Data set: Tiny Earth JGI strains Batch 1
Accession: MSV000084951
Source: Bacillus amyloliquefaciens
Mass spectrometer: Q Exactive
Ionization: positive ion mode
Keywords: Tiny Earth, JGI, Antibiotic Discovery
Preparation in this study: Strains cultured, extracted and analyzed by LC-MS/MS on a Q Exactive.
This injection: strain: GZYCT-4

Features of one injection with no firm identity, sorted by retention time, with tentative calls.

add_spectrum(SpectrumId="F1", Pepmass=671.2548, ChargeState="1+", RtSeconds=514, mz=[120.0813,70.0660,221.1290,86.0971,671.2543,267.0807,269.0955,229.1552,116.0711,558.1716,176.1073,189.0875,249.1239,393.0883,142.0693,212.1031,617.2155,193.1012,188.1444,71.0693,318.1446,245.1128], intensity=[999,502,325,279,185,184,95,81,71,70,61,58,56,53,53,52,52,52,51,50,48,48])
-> By mass alone: 120.0813 C8H10N+, 116.0711 C5H10NO2+, 86.0971 C5H12N+.

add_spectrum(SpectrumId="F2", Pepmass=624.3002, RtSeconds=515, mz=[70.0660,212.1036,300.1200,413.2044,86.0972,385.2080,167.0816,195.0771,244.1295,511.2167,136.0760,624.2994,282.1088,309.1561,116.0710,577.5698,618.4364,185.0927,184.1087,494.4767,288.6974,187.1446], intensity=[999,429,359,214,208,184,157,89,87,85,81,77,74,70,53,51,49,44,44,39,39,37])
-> By mass alone: 136.0760 C8H10NO+, 116.0710 C5H10NO2+, 86.0972 C5H12N+.

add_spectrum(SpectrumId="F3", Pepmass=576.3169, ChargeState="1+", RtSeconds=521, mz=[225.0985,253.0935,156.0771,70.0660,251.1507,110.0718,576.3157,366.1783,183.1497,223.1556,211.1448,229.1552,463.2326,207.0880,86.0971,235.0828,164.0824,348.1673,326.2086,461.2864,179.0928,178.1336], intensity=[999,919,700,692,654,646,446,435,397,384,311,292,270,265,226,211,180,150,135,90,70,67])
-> By mass alone: 156.0771 C6H10N3O2+, 110.0718 C5H8N3+, 86.0971 C5H12N+.

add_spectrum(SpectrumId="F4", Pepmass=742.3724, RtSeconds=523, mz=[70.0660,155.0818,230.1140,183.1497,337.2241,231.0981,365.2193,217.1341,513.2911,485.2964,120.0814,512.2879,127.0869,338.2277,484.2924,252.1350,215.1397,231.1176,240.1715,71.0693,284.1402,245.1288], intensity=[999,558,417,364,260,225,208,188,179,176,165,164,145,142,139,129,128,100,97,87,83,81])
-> By mass alone: 155.0818 C7H11N2O2+, 127.0869 C6H11N2O+, 120.0814 C8H10N+.

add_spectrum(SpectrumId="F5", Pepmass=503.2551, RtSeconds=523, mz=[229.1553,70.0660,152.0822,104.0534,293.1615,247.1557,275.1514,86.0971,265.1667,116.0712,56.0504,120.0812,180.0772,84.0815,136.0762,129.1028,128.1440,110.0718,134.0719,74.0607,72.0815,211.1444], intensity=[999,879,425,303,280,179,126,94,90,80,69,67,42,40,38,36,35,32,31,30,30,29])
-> By mass alone: 152.0822 C7H10N3O+, 120.0812 C8H10N+, 116.0712 C5H10NO2+, 86.0971 C5H12N+.

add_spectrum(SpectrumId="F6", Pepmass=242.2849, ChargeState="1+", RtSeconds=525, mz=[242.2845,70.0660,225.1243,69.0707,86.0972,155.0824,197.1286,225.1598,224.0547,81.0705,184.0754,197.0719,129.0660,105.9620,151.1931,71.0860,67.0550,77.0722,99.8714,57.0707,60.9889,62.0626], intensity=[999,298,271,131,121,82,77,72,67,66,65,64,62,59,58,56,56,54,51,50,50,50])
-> The ion is C16H36N+.

add_spectrum(SpectrumId="F7", Pepmass=332.3321, ChargeState="1+", RtSeconds=525, mz=[120.0814,70.0660,86.0972,116.0711,121.0851,130.0654,85.0829,332.3313,146.0599,123.1172,72.0813,278.1595,150.0672,84.0816,57.0129], intensity=[999,674,103,93,93,72,61,59,57,57,55,54,48,48,47], ann=["C8H10N+","C4H8N+","C5H12N+","","","","","C23H42N+ precursor","","C9H15+","C4H10N+","","","C5H10N+",""])
-> Best ion formula, uncertain: C23H42N+.

add_spectrum(SpectrumId="F8", Pepmass=769.4097, ChargeState="1+", RtSeconds=528, mz=[229.1554,70.0660,212.1035,440.2526,86.0972,167.0818,217.0829,184.1086,541.2584,265.9418,727.1347,195.0768,183.1496,549.3975,81.9281,402.2700,197.0157,116.0709,136.8816,194.1078,446.0816,96.9621], intensity=[999,929,643,574,241,86,86,85,81,73,67,66,63,63,61,61,61,61,61,60,56,52], ann=["C11H21N2O3+","C4H8N+","C9H14N3O3+","C20H34N5O6+","C5H12N+","C8H11N2O2+","C8H13N2O5+","C8H14N3O2+","C18H37N8O11+","","","C9H11N2O3+","C10H19N2O+","","","","","C5H10NO2+","","","C14H16N5O12+",""])
-> Best ion formula, uncertain: C34H57N8O12+. A better scan would help confirm this.

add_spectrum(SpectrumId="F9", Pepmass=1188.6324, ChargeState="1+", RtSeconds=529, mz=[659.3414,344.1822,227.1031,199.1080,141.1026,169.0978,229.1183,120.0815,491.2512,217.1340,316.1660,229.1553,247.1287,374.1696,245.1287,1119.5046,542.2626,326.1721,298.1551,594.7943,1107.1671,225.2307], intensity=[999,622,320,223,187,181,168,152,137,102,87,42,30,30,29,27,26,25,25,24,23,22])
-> By mass alone: 169.0978 C8H13N2O2+, 141.1026 C7H13N2O+, 120.0815 C8H10N+.

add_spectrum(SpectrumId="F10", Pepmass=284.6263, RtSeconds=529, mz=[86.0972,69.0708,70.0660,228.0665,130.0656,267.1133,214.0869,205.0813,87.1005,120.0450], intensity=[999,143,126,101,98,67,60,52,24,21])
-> Not annotated.

add_spectrum(SpectrumId="F11", Pepmass=344.1828, RtSeconds=533, mz=[70.0660,227.1031,199.1082,86.0971,344.1822,142.1231,229.1189,229.1551,231.1343,72.0816,183.1131,185.1292,330.1418,102.0555], intensity=[999,156,154,94,87,77,77,73,44,39,38,36,35,31], ann=["C4H8N+","C10H15N2O4+","C9H15N2O3+","C5H12N+","C15H26N3O6+ precursor","C8H16NO+","C10H17N2O4+","C11H21N2O3+","C10H19N2O4+","","","","",""])
-> [M+H]+ of C15H25N3O6; a weak lead is Pro-Glu-Val, CC(C)C(NC(=O)C(CCC(=O)O)NC(=O)C1CCCN1)C(=O)O or something close to it.
Structure candidates for C15H25N3O6 [M+H]+, most likely first: Pro-Glu-Val, CC(C)C(NC(=O)C(CCC(=O)O)NC(=O)C1CCCN1)C(=O)O (0.44); none of these (0.56)

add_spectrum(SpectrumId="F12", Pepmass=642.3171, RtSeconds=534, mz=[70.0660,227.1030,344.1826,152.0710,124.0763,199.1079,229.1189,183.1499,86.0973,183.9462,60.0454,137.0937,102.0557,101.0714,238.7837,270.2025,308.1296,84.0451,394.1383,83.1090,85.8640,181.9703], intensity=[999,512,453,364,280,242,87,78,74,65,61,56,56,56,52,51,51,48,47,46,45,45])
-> By mass alone: 152.0710 C8H10NO2+, 124.0763 C7H10NO+, 102.0557 C4H8NO2+, 101.0714 C4H9N2O+, 86.0973 C5H12N+.

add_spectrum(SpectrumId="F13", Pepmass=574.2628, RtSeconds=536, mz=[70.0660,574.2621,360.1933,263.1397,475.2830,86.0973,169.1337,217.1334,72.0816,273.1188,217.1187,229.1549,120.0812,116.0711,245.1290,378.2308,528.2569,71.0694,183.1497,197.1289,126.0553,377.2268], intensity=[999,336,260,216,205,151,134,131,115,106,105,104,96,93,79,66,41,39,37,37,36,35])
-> By mass alone: 169.1337 C9H17N2O+, 120.0812 C8H10N+, 116.0711 C5H10NO2+, 86.0973 C5H12N+.

add_spectrum(SpectrumId="F14", Pepmass=316.1760, ChargeState="1+", RtSeconds=536, mz=[70.0660,116.0710,141.1026,169.0974,120.0813,86.0971,102.0918,158.0611,135.0808,173.0688,123.1173,81.0705,69.0340,130.0653,84.0816,74.9777,87.0524,88.0676,65.8910], intensity=[999,569,508,503,494,133,120,84,76,75,74,66,65,61,59,57,57,55,52], ann=["","","","","","","","C10H8NO+","C9H11O+","","C9H15+","C6H9+","C4H5O+","","","","","",""])
-> Best ion formula, uncertain: C15H26NO6+. This ion alone may not settle the call.

add_spectrum(SpectrumId="F15", Pepmass=694.4146, ChargeState="1+", RtSeconds=539, mz=[217.1188,70.0660,183.1497,155.0818,427.2559,127.0870,478.3025,211.1446,450.3083,86.0972,268.1661,250.1556,337.2238,240.1711,365.2196,694.4171,336.2297,223.1441,199.1080], intensity=[999,532,331,299,278,154,133,113,102,95,83,80,65,64,54,37,22,22,20], ann=["C9H17N2O4+","C4H8N+","C10H19N2O+","C7H11N2O2+","C20H35N4O6+","C6H11N2O+","C23H44NO9+","C11H19N2O2+","","C5H12N+","C13H22N3O3+","C13H20N3O2+","","C12H22N3O2+","","C33H56N7O9+ precursor","","",""])
-> Best ion formula, uncertain: C33H56N7O9+.

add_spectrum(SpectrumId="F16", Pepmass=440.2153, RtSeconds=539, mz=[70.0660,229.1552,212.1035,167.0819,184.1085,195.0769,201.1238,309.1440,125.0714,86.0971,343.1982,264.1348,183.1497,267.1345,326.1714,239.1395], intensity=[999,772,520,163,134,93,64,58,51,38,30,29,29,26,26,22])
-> By mass alone: 167.0819 C8H11N2O2+, 125.0714 C6H9N2O+.

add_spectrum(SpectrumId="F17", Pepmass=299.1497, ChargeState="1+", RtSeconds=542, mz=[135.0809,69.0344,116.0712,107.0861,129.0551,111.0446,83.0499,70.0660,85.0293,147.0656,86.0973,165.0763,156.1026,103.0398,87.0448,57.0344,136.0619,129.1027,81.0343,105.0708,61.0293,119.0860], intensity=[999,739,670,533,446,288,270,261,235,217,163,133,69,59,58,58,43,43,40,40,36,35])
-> By mass alone: 165.0763 C6H13O5+, 156.1026 C8H14NO2+, 147.0656 C6H11O4+, 135.0809 C9H11O+, 129.0551 C6H9O3+, 116.0712 C5H10NO2+, 111.0446 C6H7O2+, 107.0861 C8H11+, 103.0398 C4H7O3+, 87.0448 C4H7O2+, 86.0973 C5H12N+, 83.0499 C5H7O+.

add_spectrum(SpectrumId="F18", Pepmass=839.4288, ChargeState="1+", RtSeconds=542, mz=[70.0661,337.2243,183.1498,155.0819,595.3086,365.2186,231.0978,217.1343,252.1350,839.4346,245.1289,183.0771,240.1712,394.4855,629.4749,419.6767,230.1139,315.8855,250.7749,637.4992,609.3395,284.1248], intensity=[999,871,752,621,567,472,363,271,259,123,117,84,81,79,76,74,70,67,66,66,64,63], ann=["C4H8N+","","C10H19N2O+","C7H11N2O2+","","C17H33O8+","C9H15N2O5+","C13H17N2O+","C12H18N3O3+","C41H59N8O11+ precursor","C14H17N2O2+","C8H11N2O3+","C12H22N3O2+","","","","C9H16N3O4+","","","","","C12H18N3O5+"])
-> Best ion formula, uncertain: C41H59N8O11+.
Structure candidates for C41H58N8O11 [M+H]+, most likely first: CCC(C)C(NC(=O)C1CCCN1C(=O)CNC(=O)C1CCCN1C(=O)C(Cc1ccccc1)NC(=O)C1CCCN1)C(=O)N1CCCC1C(=O)NC(CC(=O)O)C(=O)O (in silico) (0.13); none of these (0.87)

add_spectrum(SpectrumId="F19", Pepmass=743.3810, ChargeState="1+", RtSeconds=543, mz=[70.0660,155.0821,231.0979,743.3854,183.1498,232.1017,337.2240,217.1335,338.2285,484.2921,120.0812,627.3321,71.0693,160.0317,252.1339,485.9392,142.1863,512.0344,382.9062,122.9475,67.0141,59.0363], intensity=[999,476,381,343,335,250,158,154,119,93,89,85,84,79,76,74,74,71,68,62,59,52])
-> By mass alone: 155.0821 C7H11N2O2+, 120.0812 C8H10N+.

add_spectrum(SpectrumId="F20", Pepmass=568.3350, RtSeconds=543, mz=[326.2082,70.0660,229.1552,86.0971,330.1133,169.1341,116.0710,340.1875,215.1398,540.2493,211.1440,340.0966,183.1499,312.1026,481.1792,453.1817,243.1341,227.1028,524.2551,455.1988,454.1729,126.0555], intensity=[999,847,634,125,118,118,115,114,109,100,51,51,49,45,44,41,35,33,33,33,32,32], ann=["C16H28N3O4+","C4H8N+","C11H21N2O3+","C5H12N+","","C9H17N2O+","C5H10NO2+","C16H26N3O5+","C10H19N2O3+","","","","C10H19N2O+","C21H14NO2+","","","","","","","",""])
-> [M+H]+ of C27H45N5O8; a weak lead is CCC(C)C(NC(=O)C1CCCN1C(=O)C(N)CCC(=O)O)C(=O)N1CCCC1C(=O)NC(CC(C)C)C(=O)O or something close to it.

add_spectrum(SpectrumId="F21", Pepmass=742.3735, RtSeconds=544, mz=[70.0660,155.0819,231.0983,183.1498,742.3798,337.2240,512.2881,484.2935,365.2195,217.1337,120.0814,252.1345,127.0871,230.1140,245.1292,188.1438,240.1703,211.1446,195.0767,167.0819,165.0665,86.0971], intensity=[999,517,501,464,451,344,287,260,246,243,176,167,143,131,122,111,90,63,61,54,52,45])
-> By mass alone: 167.0819 C8H11N2O2+, 155.0819 C7H11N2O2+, 127.0871 C6H11N2O+, 120.0814 C8H10N+.

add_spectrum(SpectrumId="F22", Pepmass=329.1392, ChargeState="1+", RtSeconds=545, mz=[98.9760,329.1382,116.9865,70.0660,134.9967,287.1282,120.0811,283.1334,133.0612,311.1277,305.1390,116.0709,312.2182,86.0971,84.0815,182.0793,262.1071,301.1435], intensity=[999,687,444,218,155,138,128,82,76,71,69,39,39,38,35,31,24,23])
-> Precursor loses C2H2O to 287.1282. By mass alone: 120.0811 C8H10N+.
